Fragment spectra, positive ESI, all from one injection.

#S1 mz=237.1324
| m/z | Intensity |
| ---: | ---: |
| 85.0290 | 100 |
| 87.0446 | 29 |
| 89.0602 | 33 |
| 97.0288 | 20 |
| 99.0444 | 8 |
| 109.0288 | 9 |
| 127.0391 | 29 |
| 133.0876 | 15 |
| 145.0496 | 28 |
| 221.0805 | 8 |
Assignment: Tentative composition C10H21O6+. Another ion of the same compound would help confirm this. It comes off at 76 s.
Annotated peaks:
- m/z 127.0391 C6H7O3+ (loss of C4H14O3)
- m/z 109.0288 C6H5O2+ (loss of C4H16O4)
- m/z 99.0444 C5H7O2+ (loss of C5H14O4)
- m/z 97.0288 C5H5O2+ (loss of C5H16O4)
- m/z 89.0602 C4H9O2+ (loss of C6H12O4)
- m/z 87.0446 C4H7O2+ (loss of C6H14O4)
- m/z 85.0290 C4H5O2+ (loss of C6H16O4)

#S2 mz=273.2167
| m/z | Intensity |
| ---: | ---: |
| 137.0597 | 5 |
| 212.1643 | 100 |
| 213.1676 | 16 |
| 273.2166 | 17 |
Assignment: Formula candidates: C14H29N2O3+ 0.26. It comes off at 124 s.

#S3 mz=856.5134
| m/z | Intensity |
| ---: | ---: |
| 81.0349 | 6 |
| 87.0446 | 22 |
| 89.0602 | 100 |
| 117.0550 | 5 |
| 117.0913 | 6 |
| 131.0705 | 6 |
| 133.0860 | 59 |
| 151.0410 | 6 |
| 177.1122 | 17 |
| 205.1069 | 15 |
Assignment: Small ions: 131.0705 C6H11O3+, 117.0913 C6H13O2+, 89.0602 C4H9O2+, 87.0446 C4H7O2+. Often a marker: 89.0602 (polyethylene glycol unit); isomers are possible. It comes off at 183 s.

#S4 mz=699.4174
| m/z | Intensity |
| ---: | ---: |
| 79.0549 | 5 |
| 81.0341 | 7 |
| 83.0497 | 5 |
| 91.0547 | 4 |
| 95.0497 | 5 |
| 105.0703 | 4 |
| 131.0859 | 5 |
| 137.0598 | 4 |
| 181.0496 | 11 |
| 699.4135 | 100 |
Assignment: Small ions: 131.0859 C10H11+, 105.0703 C8H9+, 95.0497 C6H7O+, 91.0547 C7H7+, 83.0497 C5H7O+, 81.0341 C5H5O+, 79.0549 C6H7+. Often a marker: 91.0547 (benzyl or tropylium); isomers are possible. It comes off at 198 s.

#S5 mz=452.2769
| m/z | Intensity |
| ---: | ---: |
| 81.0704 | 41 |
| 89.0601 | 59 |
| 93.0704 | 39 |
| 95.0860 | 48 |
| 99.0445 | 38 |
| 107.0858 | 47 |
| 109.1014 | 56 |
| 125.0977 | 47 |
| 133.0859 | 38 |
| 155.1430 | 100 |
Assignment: Small ions: 109.1014 C8H13+, 107.0858 C8H11+, 99.0445 C5H7O2+, 95.0860 C7H11+, 93.0704 C7H9+, 89.0601 C4H9O2+, 81.0704 C6H9+. Often a marker: 89.0601 (polyethylene glycol unit); isomers are possible. Formula candidates: C21H43NO7P+ 0.45. It comes off at 260 s.

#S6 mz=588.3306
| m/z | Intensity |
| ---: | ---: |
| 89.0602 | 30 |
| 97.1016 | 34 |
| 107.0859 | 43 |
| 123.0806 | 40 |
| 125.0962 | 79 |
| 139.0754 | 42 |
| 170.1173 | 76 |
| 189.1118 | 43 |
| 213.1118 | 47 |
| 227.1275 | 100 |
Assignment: Small ions: 125.0962 C8H13O+, 123.0806 C8H11O+, 107.0859 C8H11+, 97.1016 C7H13+, 89.0602 C4H9O2+. Often a marker: 89.0602 (polyethylene glycol unit); isomers are possible. Formula candidates: C29H51NO9P+ 0.41. It comes off at 267 s.

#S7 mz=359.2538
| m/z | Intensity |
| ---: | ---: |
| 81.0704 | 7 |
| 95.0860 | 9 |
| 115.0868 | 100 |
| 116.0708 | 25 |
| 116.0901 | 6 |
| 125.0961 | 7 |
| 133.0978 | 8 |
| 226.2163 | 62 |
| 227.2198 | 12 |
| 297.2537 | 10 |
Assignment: Tentative composition C18H35N2O5+. Another ion of the same compound would help confirm this. It comes off at 279 s.
Annotated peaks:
- m/z 297.2537 C17H33N2O2+ (loss of CH2O3)
- m/z 226.2163 C14H28NO+ (loss of C4H7NO4)
- m/z 125.0961 C8H13O+
- m/z 116.0708 C5H10NO2+
- m/z 115.0868 C5H11N2O+
- m/z 95.0860 C7H11+
- m/z 81.0704 C6H9+

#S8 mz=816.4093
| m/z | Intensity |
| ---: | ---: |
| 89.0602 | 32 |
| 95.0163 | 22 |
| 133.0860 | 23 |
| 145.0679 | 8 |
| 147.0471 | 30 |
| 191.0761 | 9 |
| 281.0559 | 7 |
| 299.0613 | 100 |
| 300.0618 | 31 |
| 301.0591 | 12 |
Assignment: Likely siloxane background ion. It comes off at 283 s.

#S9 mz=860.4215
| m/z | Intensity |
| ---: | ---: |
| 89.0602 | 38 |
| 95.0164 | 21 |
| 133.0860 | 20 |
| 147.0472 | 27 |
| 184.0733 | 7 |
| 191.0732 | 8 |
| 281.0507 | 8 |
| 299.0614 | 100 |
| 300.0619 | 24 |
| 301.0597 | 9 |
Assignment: Small ions: 89.0602 C4H9O2+. Often a marker: 89.0602 (polyethylene glycol unit); isomers are possible. It comes off at 284 s.

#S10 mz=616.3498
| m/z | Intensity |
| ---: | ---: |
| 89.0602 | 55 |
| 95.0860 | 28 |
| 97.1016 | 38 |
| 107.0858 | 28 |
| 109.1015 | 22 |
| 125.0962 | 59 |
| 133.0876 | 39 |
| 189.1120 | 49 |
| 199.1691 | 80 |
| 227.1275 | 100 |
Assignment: Small ions: 125.0962 C8H13O+, 109.1015 C8H13+, 107.0858 C8H11+, 97.1016 C7H13+, 95.0860 C7H11+, 89.0602 C4H9O2+. Often a marker: 89.0602 (polyethylene glycol unit); isomers are possible. Formula candidates: C34H50NO9+ 0.12. It comes off at 297 s.

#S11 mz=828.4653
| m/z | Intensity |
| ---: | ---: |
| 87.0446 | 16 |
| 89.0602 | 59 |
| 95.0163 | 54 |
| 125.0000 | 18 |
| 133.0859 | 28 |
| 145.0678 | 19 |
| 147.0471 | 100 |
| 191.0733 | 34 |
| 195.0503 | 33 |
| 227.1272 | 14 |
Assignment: Small ions: 89.0602 C4H9O2+, 87.0446 C4H7O2+. Often a marker: 89.0602 (polyethylene glycol unit); isomers are possible. It comes off at 299 s.

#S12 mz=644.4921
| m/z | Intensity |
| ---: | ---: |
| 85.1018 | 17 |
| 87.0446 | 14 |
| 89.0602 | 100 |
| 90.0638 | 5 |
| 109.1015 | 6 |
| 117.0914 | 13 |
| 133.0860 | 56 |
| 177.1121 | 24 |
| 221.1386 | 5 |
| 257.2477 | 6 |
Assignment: Tentatively CCCCCCCCCCCCOCCOCCOCCOCCOCCOCCOCCOCCOCCOCCO or a related isomer (C32H66O11, [M+NH4]+). Likely class: Organooxygen compounds. It comes off at 372 s.
Annotated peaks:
- m/z 257.2477 C16H33O2+
- m/z 221.1386 C10H21O5+
- m/z 177.1121 C8H17O4+
- m/z 117.0914 C6H13O2+
- m/z 109.1015 C8H13+
- m/z 89.0602 C4H9O2+
- m/z 87.0446 C4H7O2+
- m/z 85.1018 C6H13+
Structure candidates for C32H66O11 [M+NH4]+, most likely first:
- CCCCCCCCCCCCOCCOCCOCCOCCOCCOCCOCCOCCOCCOCCO 0.65
- CC(C)CC(C)CC(CC(C)C)OCCOCCOCCOCCOCCOCCOCCOCCOCCOCCO 0.03
- none of these 0.32

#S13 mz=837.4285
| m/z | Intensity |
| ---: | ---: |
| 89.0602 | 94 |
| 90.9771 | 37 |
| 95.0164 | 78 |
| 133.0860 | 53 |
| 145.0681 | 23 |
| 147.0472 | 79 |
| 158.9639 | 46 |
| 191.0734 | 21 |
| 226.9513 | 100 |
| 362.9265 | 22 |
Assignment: Small ions: 89.0602 C4H9O2+. Often a marker: 89.0602 (polyethylene glycol unit); isomers are possible. It comes off at 464 s.

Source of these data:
Listed for the study as a whole: Homo sapiens, environmental samples
Instrument: Orbitrap (Q-Exactive)
Study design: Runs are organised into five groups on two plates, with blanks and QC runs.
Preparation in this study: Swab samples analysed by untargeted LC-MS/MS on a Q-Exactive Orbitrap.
This injection: material: swab
